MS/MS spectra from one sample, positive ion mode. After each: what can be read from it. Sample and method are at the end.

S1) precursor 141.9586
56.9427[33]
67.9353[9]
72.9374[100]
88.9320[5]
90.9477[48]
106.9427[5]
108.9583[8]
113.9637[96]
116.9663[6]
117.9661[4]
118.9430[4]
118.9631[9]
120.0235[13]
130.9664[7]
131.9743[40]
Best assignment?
Likely inorganic or metal-containing ion. tR 0.0 min.

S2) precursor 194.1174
58.0656[18] (C3H8N+)
107.0491[4] (C7H7O+)
135.0441[59] (C8H7O2+)
194.1176[100] (precursor)
Identity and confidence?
[M]+ of C11H16NO2; best candidate, uncertain: (4-carboxyphenyl)methyl-trimethylazanium, C[N+](C)(C)Cc1ccc(C(=O)O)cc1. tR 0.0 min.
Ranked candidates for C11H16NO2 [M]+: (4-carboxyphenyl)methyl-trimethylazanium, C[N+](C)(C)Cc1ccc(C(=O)O)cc1: 58%; (3-carboxyphenyl)methyl-trimethylazanium, C[N+](C)(C)Cc1cccc(C(=O)O)c1: 6%; something else: 36%

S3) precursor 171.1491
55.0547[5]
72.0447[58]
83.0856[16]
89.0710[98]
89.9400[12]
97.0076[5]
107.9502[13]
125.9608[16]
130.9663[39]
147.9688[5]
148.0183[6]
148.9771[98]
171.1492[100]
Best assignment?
[M+H]+ of C9H18N2O; best candidate, uncertain: 3-Cyclohexyl-1,1-dimethylurea, CN(C)C(=O)NC1CCCCC1. tR 0.0 min.

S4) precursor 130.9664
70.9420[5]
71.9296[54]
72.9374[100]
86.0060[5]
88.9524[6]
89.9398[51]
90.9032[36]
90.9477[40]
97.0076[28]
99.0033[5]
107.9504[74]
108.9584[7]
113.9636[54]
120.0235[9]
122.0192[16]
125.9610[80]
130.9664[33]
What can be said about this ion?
Likely inorganic or metal-containing ion. tR 0.1 min.

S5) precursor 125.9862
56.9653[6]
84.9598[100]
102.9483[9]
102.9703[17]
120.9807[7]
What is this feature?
Reads as calcium adduct ion (CaC3H4NO2+). tR 0.1 min.

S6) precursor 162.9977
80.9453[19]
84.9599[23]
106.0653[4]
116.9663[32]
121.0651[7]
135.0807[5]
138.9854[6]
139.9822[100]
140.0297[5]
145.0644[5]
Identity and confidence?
Likely inorganic or metal-containing ion. tR 0.1 min.

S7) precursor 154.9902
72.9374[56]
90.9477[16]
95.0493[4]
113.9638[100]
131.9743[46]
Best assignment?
Likely inorganic or metal-containing ion. tR 0.1 min.

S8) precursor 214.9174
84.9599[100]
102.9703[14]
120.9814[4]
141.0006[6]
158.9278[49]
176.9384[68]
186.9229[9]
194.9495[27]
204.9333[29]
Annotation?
Likely inorganic or metal-containing ion. tR 0.1 min.

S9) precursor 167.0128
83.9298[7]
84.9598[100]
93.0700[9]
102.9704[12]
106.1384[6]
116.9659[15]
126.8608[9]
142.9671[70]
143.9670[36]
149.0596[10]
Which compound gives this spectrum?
Likely inorganic or metal-containing ion. tR 0.1 min.

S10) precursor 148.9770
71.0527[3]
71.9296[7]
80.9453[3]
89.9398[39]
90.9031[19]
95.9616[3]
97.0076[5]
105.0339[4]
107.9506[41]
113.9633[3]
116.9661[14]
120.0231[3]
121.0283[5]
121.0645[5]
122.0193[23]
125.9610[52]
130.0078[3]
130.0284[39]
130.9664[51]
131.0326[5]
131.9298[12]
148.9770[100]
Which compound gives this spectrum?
Likely inorganic or metal-containing ion. tR 0.1 min.

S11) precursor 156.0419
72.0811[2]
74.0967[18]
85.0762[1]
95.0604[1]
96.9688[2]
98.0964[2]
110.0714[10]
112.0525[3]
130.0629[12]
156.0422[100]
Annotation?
Likely inorganic or metal-containing ion. A better scan would help confirm this. tR 0.2 min.

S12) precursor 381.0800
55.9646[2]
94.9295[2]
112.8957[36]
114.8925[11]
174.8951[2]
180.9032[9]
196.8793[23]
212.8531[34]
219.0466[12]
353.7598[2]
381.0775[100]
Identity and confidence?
Likely inorganic or metal-containing ion. tR 0.3 min.

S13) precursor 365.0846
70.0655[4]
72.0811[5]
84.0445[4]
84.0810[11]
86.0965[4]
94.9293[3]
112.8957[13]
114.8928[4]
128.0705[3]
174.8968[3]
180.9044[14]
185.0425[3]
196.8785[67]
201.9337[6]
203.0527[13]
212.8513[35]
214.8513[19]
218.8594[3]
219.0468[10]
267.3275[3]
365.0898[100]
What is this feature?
By mass alone: 86.0965 C5H12N+, 84.0810 C5H10N+, 84.0445 C4H6NO+, 72.0811 C4H10N+, 70.0655 C4H8N+. Often a marker: 84.0810 (lysine or pipecolate immonium); isomers are possible. tR 0.3 min.

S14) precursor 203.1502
60.0448[4] (C2H6NO+)
62.0604[5] (C2H8NO+)
70.0654[46] (C4H8N+)
71.0606[9] (C3H7N2+)
72.0810[11] (C4H10N+)
84.0810[5] (C5H10N+)
85.0286[9] (C4H5O2+)
86.0964[4] (C5H12N+)
88.0870[36] (C3H10N3+)
100.0757[5] (C5H10NO+)
101.0169[100]
102.0914[14] (C5H12NO+)
115.0866[6] (C5H11N2O+)
116.0706[60] (C5H10NO2+)
133.0972[5] (C5H13N2O2+)
158.0925[7] (C6H12N3O2+)
158.1289[25] (C7H16N3O+)
172.1080[7] (C7H14N3O2+)
203.1508[80] (precursor)
What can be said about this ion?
C8H19N4O2+; most likely C8H18N4O2 as [M+H]+. No structure assigned. Likely class: Carboxylic acids and derivatives. tR 0.3 min.
Ranked candidates for C8H18N4O2 [M+H]+: Symmetric dimethylarginine, CN=C(NC)NCCCC(N)C(=O)O: 28%; something else: 72%

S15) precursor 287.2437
100.0758[100] (C5H10NO+ (*CCCNC(C)=O))
171.1493[91] (C9H19N2O+ (*CCCCNCCCNC(C)=O))
172.1530[5]
269.2333[4] (C14H29N4O+)
287.2440[20] (precursor)
Which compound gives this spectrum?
[M+H]+ of C14H30N4O2, probably N1,N12-Diacetylspermine, CC(=O)NCCCNCCCCNCCCNC(C)=O. Likely class: Carboximidic acids and derivatives. tR 0.3 min.
Ranked candidates for C14H30N4O2 [M+H]+: N1,N12-Diacetylspermine, CC(=O)NCCCNCCCCNCCCNC(C)=O: 73%; something else: 27%

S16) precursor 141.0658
81.0449[23] (C4H5N2+)
95.0604[14] (C5H7N2+)
97.0285[5] (C5H5O2+)
98.9842[5]
123.0553[100] (C6H7N2O+)
124.0393[8] (C6H6NO2+)
141.0658[27] (precursor)
Best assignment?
[M+H]+ of C6H8N2O2; best candidate, uncertain: imidazole propionate, O=C(O)CCc1c[nH]cn1. Likely class: Azoles. tR 0.3 min.
Ranked candidates for C6H8N2O2 [M+H]+: imidazole propionate, O=C(O)CCc1c[nH]cn1: 52%; 2-(1,2-dihydropyrazin-2-yl)acetic acid, O=C(O)CC1C=NC=CN1: 5%; something else: 43%

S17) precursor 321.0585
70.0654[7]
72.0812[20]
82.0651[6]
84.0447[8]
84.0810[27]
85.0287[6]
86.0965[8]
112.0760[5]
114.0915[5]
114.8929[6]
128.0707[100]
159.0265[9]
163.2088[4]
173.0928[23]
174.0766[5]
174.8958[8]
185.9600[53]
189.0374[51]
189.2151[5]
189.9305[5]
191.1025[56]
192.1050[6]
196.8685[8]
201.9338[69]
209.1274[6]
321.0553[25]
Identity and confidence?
Likely inorganic or metal-containing ion. A better scan would help confirm this. tR 0.3 min.

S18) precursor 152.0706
56.0500[2] (C3H6N+)
58.0657[10]
79.0544[3] (C6H7+)
80.0497[8] (C5H6N+)
95.0604[5]
96.0193[4]
96.0443[3] (C5H6NO+)
106.0652[12] (C7H8N+)
107.0489[3] (C7H7O+)
107.0605[3]
109.0763[3]
110.0348[4]
110.0599[2] (C6H8NO+)
123.0917[5]
124.0758[4] (C7H10NO+)
134.0601[58] (C8H8NO+)
135.0552[4]
135.0914[4]
152.0706[100] (precursor)
Best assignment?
Composition C8H10NO2+; not identified further. A better scan would help confirm this. tR 0.3 min.

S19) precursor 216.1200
55.0547[9] (C4H7+)
60.0447[7] (C2H6NO+)
70.0655[18] (C4H8N+)
72.0811[12] (C4H10N+)
74.0604[6] (C3H8NO+)
81.0337[24] (C5H5O+)
83.0494[9] (C5H7O+)
84.0809[27] (C5H10N+)
86.0967[12] (C5H12N+)
98.0602[14] (C5H8NO+)
99.0440[6] (C5H7O2+)
100.0758[15] (C5H10NO+)
101.0598[21] (C5H9O2+)
112.0757[25] (C6H10NO+)
114.0916[6] (C6H12NO+)
116.0707[30] (C5H10NO2+)
130.0865[9] (C6H12NO2+)
137.0710[8]
142.0860[7] (C7H12NO2+)
157.0972[8]
158.0813[23] (C7H12NO3+)
170.1178[9] (C9H16NO2+)
179.0812[6]
180.1019[15] (C10H14NO2+)
197.0918[13]
197.1286[6]
198.1125[30] (C10H16NO3+)
216.1234[100] (precursor)
Best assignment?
C10H18NO4+; most likely C10H17NO4 as [M+H]+. No structure assigned. tR 0.3 min.

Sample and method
Species: Homo sapiens
Instrument: Q Exactive
Preparation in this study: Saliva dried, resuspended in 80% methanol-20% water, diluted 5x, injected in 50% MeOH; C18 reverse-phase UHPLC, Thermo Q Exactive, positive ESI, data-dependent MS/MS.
Time: waking
Extract: 80% methanol
Material: saliva
Dataset: SEED - Saliva Dataset
